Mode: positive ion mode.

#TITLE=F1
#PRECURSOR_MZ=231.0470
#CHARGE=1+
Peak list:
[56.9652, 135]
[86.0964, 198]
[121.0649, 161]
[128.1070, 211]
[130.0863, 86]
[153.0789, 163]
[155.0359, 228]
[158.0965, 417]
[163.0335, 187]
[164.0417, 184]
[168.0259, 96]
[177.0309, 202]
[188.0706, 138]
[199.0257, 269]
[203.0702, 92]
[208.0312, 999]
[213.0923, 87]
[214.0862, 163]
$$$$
No confident formula. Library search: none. tR 1.6 min.

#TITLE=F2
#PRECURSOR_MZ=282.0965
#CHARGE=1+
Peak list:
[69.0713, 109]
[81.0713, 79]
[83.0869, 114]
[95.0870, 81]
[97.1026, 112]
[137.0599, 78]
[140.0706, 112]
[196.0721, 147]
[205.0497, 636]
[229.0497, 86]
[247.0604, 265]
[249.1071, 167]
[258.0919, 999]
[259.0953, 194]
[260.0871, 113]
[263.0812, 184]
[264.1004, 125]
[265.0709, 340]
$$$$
Best ion formula, uncertain: C13H16NO6+. This scan alone may not settle the call. tR 2.6 min.

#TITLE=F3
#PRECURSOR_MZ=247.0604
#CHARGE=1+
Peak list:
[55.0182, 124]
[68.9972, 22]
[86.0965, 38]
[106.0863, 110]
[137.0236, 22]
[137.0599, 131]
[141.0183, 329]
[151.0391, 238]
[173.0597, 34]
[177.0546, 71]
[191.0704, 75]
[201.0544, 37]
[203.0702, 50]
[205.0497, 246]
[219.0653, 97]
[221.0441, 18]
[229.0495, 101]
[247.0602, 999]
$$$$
Precursor loses H2O to 229.0495, CO to 219.0653, C2H2O to 205.0497, CO2 to 203.0702. By mass alone: 141.0183 C6H5O4+, 137.0599 C8H9O2+, 106.0863 C4H12NO2+, 86.0965 C5H12N+, 55.0182 C3H3O+. No confident formula. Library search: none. tR 2.6 min.

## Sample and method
Organism or sample type: Alternaria
Mass spectrometer: Q Exactive
Time: 3 weeks
Extract: ethyl acetate
Material: fungal culture extract
Method: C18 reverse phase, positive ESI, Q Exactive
Data set: Chemical and Genetic Fungal Diversity
Tags: LCMS, ALTERNARIA
